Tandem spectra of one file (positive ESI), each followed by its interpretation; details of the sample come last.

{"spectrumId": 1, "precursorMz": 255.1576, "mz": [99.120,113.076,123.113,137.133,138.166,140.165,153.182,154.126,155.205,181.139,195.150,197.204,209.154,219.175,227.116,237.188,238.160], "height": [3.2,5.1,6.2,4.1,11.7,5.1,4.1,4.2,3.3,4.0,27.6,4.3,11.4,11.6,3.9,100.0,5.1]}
Tentative composition C14H23O4+. This scan alone may not settle the call. Much of the strong signal is not assigned to this ion. tR 359 s.

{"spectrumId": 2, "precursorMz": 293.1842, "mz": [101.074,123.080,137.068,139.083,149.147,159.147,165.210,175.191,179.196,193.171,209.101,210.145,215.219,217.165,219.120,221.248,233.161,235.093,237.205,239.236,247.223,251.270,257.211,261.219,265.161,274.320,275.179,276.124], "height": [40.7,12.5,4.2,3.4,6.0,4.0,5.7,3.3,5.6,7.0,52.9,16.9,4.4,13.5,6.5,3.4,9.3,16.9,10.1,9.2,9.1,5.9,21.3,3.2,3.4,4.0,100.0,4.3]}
Likely formula C16H24N2O3 ([M+H]+, ion C16H25N2O3+). tR 365 s.

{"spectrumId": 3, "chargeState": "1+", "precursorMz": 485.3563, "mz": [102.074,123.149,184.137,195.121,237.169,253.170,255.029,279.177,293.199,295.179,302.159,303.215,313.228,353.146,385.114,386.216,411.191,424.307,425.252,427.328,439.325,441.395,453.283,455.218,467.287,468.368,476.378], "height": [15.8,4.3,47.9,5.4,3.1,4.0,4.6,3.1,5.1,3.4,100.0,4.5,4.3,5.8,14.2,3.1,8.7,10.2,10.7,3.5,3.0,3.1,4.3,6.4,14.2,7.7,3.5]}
Composition C26H49N2O6+; not identified further. This scan alone may not settle the call. tR 366 s.

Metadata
Source: Homo sapiens
Instrument: LTQ Orbitrap Velos
Sample: material: primary human microvascular endothelial cells; treatment: icMERS-CoV infection; extract: MPLEx chloroform phase (lipids); method: lipidomics, positive mode, HSS T3 column, LTQ Orbitrap Velos; time: 48 h
Dataset: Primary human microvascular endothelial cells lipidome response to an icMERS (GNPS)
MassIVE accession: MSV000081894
